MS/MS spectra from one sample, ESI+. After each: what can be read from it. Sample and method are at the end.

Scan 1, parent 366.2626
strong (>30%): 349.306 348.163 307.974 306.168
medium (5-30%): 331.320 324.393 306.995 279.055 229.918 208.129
Best ion formula, uncertain: C21H36NO4+. Some main peaks are unassigned, so the spectrum may be mixed. It comes off at 30.7 min.

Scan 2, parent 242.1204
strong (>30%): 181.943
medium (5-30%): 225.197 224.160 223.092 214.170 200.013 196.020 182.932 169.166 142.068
Best ion formula, uncertain: C12H20NO2S+. This scan alone may not settle the call. Some main peaks are unassigned, so the spectrum may be mixed. It comes off at 30.7 min.

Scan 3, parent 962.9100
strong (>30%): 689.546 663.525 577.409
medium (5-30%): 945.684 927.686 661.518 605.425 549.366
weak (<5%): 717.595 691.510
Best ion formula, uncertain: C61H120NO6+. Some main peaks are unassigned, so the spectrum may be mixed. It comes off at 30.8 min.

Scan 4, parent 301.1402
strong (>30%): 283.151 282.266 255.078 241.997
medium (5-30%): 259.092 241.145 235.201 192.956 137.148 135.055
Best ion formula, uncertain: C16H22NaO4+. This scan alone may not settle the call. It comes off at 30.8 min.

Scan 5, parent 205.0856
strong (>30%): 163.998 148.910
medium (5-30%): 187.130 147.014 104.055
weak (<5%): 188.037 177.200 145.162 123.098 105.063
Best ion formula, uncertain: C12H13O3+. This scan alone may not settle the call. Some main peaks are unassigned, so the spectrum may be mixed. It comes off at 30.9 min.

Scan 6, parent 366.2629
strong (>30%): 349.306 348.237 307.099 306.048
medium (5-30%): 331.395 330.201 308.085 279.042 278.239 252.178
Best ion formula, uncertain: C21H36NO4+. Some main peaks are unassigned, so the spectrum may be mixed. It comes off at 31.1 min.

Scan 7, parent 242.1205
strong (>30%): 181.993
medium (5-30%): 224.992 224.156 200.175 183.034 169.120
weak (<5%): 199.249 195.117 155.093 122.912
Best ion formula, uncertain: C12H20NO2S+. This scan alone may not settle the call. Some main peaks are unassigned, so the spectrum may be mixed. It comes off at 31.2 min.

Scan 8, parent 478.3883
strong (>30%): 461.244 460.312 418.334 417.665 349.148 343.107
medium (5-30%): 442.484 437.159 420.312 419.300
Best ion formula, uncertain: C29H52NO4+. This scan alone may not settle the call. Some main peaks are unassigned, so the spectrum may be mixed. It comes off at 31.3 min.

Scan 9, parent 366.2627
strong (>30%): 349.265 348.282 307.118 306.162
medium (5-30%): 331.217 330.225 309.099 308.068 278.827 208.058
Best ion formula, uncertain: C21H36NO4+. This scan alone may not settle the call. Some main peaks are unassigned, so the spectrum may be mixed. It comes off at 31.5 min.

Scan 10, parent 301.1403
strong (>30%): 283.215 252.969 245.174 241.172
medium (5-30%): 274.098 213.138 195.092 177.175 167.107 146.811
Best ion formula, uncertain: C16H22NaO4+. This scan alone may not settle the call. Some main peaks are unassigned, so the spectrum may be mixed. It comes off at 31.6 min.

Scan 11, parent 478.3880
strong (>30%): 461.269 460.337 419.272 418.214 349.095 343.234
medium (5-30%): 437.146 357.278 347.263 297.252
Best ion formula, uncertain: C29H52NO4+. This scan alone may not settle the call. Some main peaks are unassigned, so the spectrum may be mixed. It comes off at 31.7 min.

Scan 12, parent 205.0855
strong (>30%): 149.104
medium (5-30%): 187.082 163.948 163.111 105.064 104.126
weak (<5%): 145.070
Best ion formula, uncertain: C12H13O3+. This scan alone may not settle the call. Some main peaks are unassigned, so the spectrum may be mixed. It comes off at 31.8 min.

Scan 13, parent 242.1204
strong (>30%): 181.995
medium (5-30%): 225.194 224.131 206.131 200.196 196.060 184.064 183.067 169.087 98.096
Best ion formula, uncertain: C12H20NO2S+. This scan alone may not settle the call. Some main peaks are unassigned, so the spectrum may be mixed. It comes off at 31.8 min.

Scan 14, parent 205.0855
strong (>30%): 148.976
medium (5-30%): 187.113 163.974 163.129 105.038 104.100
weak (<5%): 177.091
The ion is C12H13O3+. This scan alone may not settle the call. Some main peaks are unassigned, so the spectrum may be mixed. It comes off at 32.2 min.

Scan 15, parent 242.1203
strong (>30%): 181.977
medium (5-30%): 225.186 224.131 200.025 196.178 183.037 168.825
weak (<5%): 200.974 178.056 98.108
Best ion formula, uncertain: C12H20NO2S+. This scan alone may not settle the call. Some main peaks are unassigned, so the spectrum may be mixed. It comes off at 32.2 min.

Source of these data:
Organism: Homo sapiens
MS platform: LTQ Velos ETD
Material: blood plasma
Clinical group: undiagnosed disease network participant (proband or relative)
Method: LC-MS/MS lipidomics, positive mode
Study: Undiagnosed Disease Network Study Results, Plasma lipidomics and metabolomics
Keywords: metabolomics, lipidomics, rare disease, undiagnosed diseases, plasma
